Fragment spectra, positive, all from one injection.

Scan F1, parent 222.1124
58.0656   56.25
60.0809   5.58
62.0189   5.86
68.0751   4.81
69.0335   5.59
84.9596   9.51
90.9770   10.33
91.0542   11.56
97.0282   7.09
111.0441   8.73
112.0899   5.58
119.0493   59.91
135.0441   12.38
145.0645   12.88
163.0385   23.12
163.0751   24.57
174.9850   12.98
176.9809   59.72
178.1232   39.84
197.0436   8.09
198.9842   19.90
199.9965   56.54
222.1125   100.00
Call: Tentative composition C12H16NO3+. Confidence 0.77. Retention time: 3.5 min.
Assigned peaks: 58.0656 = C3H8N+ | 60.0809 = C3H10N+ | 69.0335 = C4H5O+ | 91.0542 = C7H7+ | 97.0282 = C5H5O2+ | 111.0441 = C6H7O2+ | 119.0493 = C8H7O+ | 135.0441 = C8H7O2+ (C4H9NO lost) | 145.0645 = C10H9O+ (C2H7NO2 lost) | 163.0385 = C9H7O3+ (C3H9N lost) | 163.0751 = C10H11O2+ (C2H5NO lost) | 178.1232 = C11H16NO+ (CO2 lost) | 222.1125 = C12H16NO3+ (precursor)

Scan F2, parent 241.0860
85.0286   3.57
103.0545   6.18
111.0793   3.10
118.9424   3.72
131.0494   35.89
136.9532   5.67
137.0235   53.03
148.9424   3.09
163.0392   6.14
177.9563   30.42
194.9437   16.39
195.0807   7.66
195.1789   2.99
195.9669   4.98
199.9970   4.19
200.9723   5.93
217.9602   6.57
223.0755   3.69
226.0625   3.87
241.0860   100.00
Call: [M+H]+ of C15H12O3; a weak lead is 6-Hydroxyflavanone, O=C1CC(c2ccccc2)Oc2ccc(O)cc21 or something close to it. Confidence 0.62. Retention time: 3.6 min.
Assigned peaks: 85.0286 = C4H5O2+ | 103.0545 = C8H7+ | 131.0494 = C9H7O+ | 137.0235 = C7H5O3+ | 163.0392 = C9H7O3+ (C6H6 lost) | 195.0807 = C14H11O+ (CH2O2 lost) | 223.0755 = C15H11O2+ (H2O lost) | 241.0860 = C15H13O3+ (precursor)
Structure candidates for C15H12O3 [M+H]+, most likely first: 6-Hydroxyflavanone, O=C1CC(c2ccccc2)Oc2ccc(O)cc21 0.42 | 7-Hydroxyflavanone, O=C1CC(c2ccccc2)Oc2cc(O)ccc21 0.30 | 2',4'-Dihydroxychalcone, O=C(C=Cc1ccccc1)c1ccc(O)cc1O 0.16 | 2',5'-dihydroxychalcone, O=C(C=Cc1ccccc1)c1cc(O)ccc1O 0.03 | other 0.09

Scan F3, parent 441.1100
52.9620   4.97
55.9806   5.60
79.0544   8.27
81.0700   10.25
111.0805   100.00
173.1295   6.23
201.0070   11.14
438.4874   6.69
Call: Fragments with one fitting formula: 81.0700 C6H9+, 79.0544 C6H7+. Retention time: 3.6 min.

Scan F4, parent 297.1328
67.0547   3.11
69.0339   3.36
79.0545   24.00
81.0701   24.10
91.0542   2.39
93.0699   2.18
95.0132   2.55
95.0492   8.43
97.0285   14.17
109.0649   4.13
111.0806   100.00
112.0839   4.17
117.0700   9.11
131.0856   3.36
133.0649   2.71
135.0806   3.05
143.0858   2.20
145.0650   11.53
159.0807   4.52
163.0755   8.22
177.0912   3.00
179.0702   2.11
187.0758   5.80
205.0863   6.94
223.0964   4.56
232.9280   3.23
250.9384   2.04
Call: Tentative composition C15H21O6+. Confidence 0.69. Retention time: 3.6 min.
Assigned peaks: 79.0545 = C6H7+ | 81.0701 = C6H9+ | 95.0492 = C6H7O+ | 97.0285 = C5H5O2+ | 109.0649 = C7H9O+ | 111.0806 = C7H11O+ | 117.0700 = C9H9+ | 145.0650 = C10H9O+ | 159.0807 = C11H11O+ | 163.0755 = C10H11O2+ | 187.0758 = C12H11O2+ | 205.0863 = C12H13O3+ (C3H8O3 lost) | 223.0964 = C12H15O4+ (C3H6O2 lost)

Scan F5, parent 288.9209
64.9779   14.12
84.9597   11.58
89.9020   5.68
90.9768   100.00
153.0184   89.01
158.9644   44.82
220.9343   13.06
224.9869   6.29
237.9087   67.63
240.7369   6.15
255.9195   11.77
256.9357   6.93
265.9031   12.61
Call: Reads as inorganic or metal-containing ion. Confidence 0.80. Retention time: 3.7 min.

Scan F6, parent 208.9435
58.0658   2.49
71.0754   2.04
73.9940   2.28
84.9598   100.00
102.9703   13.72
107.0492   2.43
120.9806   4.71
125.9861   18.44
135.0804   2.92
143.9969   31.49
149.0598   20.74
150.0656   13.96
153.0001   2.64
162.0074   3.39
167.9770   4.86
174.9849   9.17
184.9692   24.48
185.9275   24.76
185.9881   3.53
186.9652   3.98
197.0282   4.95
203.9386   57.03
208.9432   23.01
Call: Reads as inorganic or metal-containing ion. Confidence 0.80. Retention time: 3.7 min.

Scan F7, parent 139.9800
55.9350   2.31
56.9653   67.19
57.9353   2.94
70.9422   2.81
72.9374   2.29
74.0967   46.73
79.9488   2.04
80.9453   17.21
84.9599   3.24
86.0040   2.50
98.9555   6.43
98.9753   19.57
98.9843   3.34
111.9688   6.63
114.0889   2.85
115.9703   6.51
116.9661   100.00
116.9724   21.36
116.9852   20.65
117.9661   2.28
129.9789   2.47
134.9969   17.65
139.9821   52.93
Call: Reads as inorganic or metal-containing ion. Confidence 0.80. Retention time: 3.7 min.

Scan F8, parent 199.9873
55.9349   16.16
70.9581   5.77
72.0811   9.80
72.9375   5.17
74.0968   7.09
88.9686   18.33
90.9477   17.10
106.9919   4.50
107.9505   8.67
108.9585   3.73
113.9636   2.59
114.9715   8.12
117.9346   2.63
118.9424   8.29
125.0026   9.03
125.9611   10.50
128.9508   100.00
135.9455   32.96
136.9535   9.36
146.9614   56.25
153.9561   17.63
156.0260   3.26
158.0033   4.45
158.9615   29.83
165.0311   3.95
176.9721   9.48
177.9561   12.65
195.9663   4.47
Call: Reads as inorganic or metal-containing ion. Confidence 0.80. Retention time: 3.7 min.

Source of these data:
Mass spectrometer: Q-Exactive plus
Sample: material: NIH standard mixture; dose: concentration level 2; run type: standard; method: MS1 resolution 17K, TOP4
Dataset: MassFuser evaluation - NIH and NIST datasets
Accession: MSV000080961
